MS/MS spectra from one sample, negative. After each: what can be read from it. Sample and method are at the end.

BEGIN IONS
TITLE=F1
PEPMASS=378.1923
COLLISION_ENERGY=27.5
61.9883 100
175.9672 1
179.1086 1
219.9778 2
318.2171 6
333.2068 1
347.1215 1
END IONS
Best ion formula, uncertain: C20H28NO6-.

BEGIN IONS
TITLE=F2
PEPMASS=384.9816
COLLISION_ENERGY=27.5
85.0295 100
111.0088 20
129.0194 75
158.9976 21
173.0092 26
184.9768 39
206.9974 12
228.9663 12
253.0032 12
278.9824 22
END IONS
Small ions: 129.0194 C5H5O4-, 111.0088 C5H3O3-, 85.0295 C4H5O2-.

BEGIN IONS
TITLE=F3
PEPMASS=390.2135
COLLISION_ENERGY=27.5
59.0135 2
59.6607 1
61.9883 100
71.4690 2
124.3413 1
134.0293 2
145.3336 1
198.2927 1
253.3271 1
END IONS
Composition C18H32NO8-; not identified further.

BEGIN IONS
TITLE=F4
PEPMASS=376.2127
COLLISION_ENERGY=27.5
59.0136 45 C2H3O2-
61.9883 36
98.0445 12
115.9703 15
143.0903 13
217.0025 25
219.1743 12
289.2169 38 C19H29O2- (loss of C2HNO3)
333.2070 100 C20H29O4- (loss of HNCO)
END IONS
Best ion formula, uncertain: C21H30NO5-.

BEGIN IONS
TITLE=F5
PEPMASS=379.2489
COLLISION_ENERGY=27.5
59.0138 100 C2H3O2-
60.0171 2
61.9883 2
262.1388 1
275.8651 2
292.2011 2
336.2259 10
END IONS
Best ion formula, uncertain: C22H35O5-.

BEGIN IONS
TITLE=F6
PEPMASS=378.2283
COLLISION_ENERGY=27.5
57.0345 2
59.0138 5 C2H3O2-
70.9670 2
261.2218 26 C18H29O- (loss of C3H3NO4)
262.2263 3
273.2221 16 C19H29O- (loss of C2H3NO4)
289.2164 2
291.2336 9 C19H31O2- (loss of C2HNO3)
335.2226 100 C20H31O4- (loss of HNCO)
336.2253 13
END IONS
C21H32NO5-; most likely C21H33NO5 as [M-H]-. No structure assigned.

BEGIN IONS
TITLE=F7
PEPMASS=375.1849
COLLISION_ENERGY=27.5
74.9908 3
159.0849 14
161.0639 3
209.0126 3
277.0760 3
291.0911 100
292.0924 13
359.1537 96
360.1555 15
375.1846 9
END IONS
Ranked ion formulas (unconfirmed): C18H31O6S- 0.36.

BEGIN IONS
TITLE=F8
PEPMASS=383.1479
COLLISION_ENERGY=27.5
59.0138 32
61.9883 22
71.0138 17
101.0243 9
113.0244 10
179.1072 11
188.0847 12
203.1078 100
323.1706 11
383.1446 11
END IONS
Small ions: 113.0244 C5H5O3-, 101.0243 C4H5O3-, 71.0138 C3H3O2-, 59.0138 C2H3O2-.

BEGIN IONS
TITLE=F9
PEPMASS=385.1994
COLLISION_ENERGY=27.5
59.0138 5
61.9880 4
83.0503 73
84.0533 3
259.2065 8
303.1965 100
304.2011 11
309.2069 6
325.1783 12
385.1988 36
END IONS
Losses from the precursor: C2H4O2 to 325.1783. Small ions: 83.0503 C5H7O-.

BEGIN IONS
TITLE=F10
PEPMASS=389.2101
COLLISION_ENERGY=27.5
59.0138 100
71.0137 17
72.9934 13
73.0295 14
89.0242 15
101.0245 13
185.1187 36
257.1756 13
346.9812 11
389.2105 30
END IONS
Ranked ion formulas (unconfirmed): C19H34O6P- 0.84. Top candidate: [M-H]- of C19H35O6P. Under C19H34O6P-: fragments: 185.1187 C10H17O3-, 101.0245 C4H5O3-, 89.0242 C3H5O3-, 73.0295 C3H5O2-, 72.9934 C2HO3-, 71.0137 C3H3O2-, 59.0138 C2H3O2-.

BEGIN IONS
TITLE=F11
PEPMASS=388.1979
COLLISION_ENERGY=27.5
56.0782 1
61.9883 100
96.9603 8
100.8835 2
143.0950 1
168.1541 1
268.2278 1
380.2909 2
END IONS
Best ion formula, uncertain: C18H30NO8-.

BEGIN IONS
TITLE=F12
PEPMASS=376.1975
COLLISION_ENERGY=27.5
59.0138 100 C2H3O2-
61.9883 30
101.0242 9 C4H5O3-
217.0022 10
218.0083 13
238.8172 9
246.1308 10
END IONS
Best ion formula, uncertain: C17H30NO8-.

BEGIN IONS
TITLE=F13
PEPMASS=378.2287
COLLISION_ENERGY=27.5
59.0137 5 C2H3O2-
61.9882 13
247.2067 5 C17H27O- (loss of C4H5NO4)
261.2220 19 C18H29O- (loss of C3H3NO4)
263.1644 5
273.2228 10 C19H29O- (loss of C2H3NO4)
291.1967 79 C18H27O3- (loss of C3H5NO2)
292.1990 7
335.2227 100 C20H31O4- (loss of HNCO)
336.2267 10
END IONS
Best ion formula, uncertain: C21H32NO5-.

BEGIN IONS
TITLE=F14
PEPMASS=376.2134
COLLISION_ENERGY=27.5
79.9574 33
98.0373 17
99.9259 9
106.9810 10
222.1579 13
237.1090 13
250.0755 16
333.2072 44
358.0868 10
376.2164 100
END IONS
Losses from the precursor: HNCO to 333.2072.

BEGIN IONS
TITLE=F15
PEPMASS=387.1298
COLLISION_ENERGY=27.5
59.0138 53 C2H3O2-
71.0139 22 C3H3O2-
89.0245 24 C3H5O3-
101.0245 14 C4H5O3-
113.0245 8 C5H5O3-
119.0350 10 C4H7O4-
177.0194 36 C9H5O4-
192.0429 56 C10H8O4-•
207.0662 100 C11H11O4- (loss of C6H12O6)
225.0765 8 C11H13O5- (loss of C6H10O5)
END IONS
Tentatively COc1cc(C(=O)CCOC2OC(CO)C(O)C(O)C2O)cc(OC)c1O or a related isomer (C17H24O10, [M-H]-).
Chance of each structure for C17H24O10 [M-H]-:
COc1cc(C(=O)CCOC2OC(CO)C(O)C(O)C2O)cc(OC)c1O (20%)
none of these (80%)

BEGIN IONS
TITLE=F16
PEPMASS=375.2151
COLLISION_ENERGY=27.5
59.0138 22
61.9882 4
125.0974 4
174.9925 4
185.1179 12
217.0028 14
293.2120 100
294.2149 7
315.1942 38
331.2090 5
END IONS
Losses from the precursor: C2H4O2 to 315.1942. Small ions: 59.0138 C2H3O2-.

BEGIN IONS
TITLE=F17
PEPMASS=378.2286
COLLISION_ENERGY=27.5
59.0136 7 C2H3O2-
61.9883 13
71.0503 9 C4H7O-
125.8739 4
219.1755 10 C15H23O- (loss of C6H9NO4)
219.9778 9
263.1654 33 C16H23O3- (loss of C5H9NO2)
291.1947 4
335.2226 100 C20H31O4- (loss of HNCO)
336.2252 10
END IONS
Best ion formula, uncertain: C21H32NO5-.

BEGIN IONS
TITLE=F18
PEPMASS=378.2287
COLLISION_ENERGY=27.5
59.0137 66 C2H3O2-
61.9883 66
102.0561 100 C4H8NO2-
128.0350 51 C5H6NO3-
146.0460 44 C5H8NO4-
189.1290 26 C13H17O- (loss of C8H15NO4)
236.2631 17
303.1958 19
309.3178 18
337.8239 17
END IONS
Best ion formula, uncertain: C21H32NO5-.

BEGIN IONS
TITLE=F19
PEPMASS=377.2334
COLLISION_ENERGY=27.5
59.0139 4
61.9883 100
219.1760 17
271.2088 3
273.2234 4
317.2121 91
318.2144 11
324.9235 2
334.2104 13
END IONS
Composition C22H33O5-; not identified further. Much of the strong signal is not assigned to this ion.

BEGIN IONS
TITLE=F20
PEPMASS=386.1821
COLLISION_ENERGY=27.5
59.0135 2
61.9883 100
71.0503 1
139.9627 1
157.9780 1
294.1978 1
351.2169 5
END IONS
Best ion formula, uncertain: C18H28NO8-.

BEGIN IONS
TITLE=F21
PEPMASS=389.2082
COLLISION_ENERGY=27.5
67.0190 2
70.0235 1
70.9816 2
108.0455 5 C6H6NO-
126.0561 69 C6H8NO2-
127.0596 2
343.1624 1
346.2023 100 C20H28NO4- (loss of HNCO)
347.2047 14
356.9839 2
END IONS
Best ion formula, uncertain: C21H29N2O5-.

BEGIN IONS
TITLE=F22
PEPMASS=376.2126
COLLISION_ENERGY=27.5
147.0255 3
195.1952 3
199.9077 4
257.1885 5
273.1855 13 C18H25O2- (loss of C3H5NO3)
301.1801 21
327.1986 5
333.1705 7 C19H25O5- (loss of C2H5N)
333.2069 100 C20H29O4- (loss of HNCO)
334.2109 10
END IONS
Best ion formula, uncertain: C21H30NO5-.

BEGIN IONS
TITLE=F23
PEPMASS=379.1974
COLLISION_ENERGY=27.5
59.0138 100 C2H3O2-
60.0172 1
69.6216 1
END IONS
Best ion formula, uncertain: C17H31O9-.

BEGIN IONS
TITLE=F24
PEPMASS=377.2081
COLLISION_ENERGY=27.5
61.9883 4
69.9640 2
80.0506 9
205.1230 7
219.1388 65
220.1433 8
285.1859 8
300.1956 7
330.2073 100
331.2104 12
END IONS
C20H29N2O5-; most likely C20H30N2O5 as [M-H]-. No structure assigned.

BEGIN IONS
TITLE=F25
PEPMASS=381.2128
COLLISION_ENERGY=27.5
59.0138 100 C2H3O2-
61.9883 3
71.0137 4 C3H3O2-
85.0295 2
101.0244 5 C4H5O3-
113.0244 2
161.0459 3
217.0036 3
321.1916 10 C15H29O7- (loss of C2H4O2)
345.1556 7
END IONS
Best ion formula, uncertain: C17H33O9-.

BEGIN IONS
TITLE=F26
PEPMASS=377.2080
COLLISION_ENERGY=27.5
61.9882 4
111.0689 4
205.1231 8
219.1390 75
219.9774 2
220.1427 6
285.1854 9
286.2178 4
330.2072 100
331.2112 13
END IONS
C20H29N2O5-; most likely C20H30N2O5 as [M-H]-. No structure assigned.

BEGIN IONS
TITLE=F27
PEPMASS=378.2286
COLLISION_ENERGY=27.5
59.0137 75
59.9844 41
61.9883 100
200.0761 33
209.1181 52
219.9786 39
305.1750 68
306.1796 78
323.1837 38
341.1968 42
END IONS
Composition C21H32NO5-; not identified further.

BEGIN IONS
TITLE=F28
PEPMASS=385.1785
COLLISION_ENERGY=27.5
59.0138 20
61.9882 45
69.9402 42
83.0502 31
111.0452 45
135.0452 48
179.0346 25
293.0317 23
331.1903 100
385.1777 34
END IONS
Composition C20H30ClO5-; not identified further.

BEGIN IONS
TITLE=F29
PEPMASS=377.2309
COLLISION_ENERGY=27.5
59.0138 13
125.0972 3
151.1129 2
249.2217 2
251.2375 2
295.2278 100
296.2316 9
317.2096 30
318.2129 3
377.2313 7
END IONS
Losses from the precursor: C2H4O2 to 317.2096. Small ions: 59.0138 C2H3O2-.

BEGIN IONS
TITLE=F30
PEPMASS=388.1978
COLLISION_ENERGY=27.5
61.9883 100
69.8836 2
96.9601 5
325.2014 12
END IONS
Best ion formula, uncertain: C18H30NO8-.

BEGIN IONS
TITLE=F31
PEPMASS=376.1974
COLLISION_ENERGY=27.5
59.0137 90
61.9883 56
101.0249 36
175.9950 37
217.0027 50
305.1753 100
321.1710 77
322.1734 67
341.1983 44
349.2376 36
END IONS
Best ion formula, uncertain: C17H30NO8-. Much of the strong signal is not assigned to this ion.

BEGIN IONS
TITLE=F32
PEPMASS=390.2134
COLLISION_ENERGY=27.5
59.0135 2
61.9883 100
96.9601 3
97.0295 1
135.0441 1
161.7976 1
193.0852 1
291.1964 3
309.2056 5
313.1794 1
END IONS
Ranked ion formulas (unconfirmed): C18H32NO8- 0.86.

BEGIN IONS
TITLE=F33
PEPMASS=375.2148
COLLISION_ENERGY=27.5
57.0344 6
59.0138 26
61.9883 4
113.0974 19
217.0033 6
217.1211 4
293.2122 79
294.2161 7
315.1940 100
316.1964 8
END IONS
Losses from the precursor: C2H4O2 to 315.1940. Small ions: 113.0974 C7H13O-, 59.0138 C2H3O2-, 57.0344 C3H5O-.

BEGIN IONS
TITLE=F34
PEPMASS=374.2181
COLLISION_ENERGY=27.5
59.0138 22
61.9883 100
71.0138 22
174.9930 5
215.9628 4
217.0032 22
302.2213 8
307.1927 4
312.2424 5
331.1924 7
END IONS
Ranked ion formulas (unconfirmed): C18H32NO7- 0.76. Under C18H32NO7-: fragment formulas: 71.0138 C3H3O2-, 59.0138 C2H3O2-.

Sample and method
Source given for the study: Sagittaria trifolia
MS platform: Q Exactive
Title: Reference metabolome of Sagittaria trifolia, several tissues, redundant spectra removed
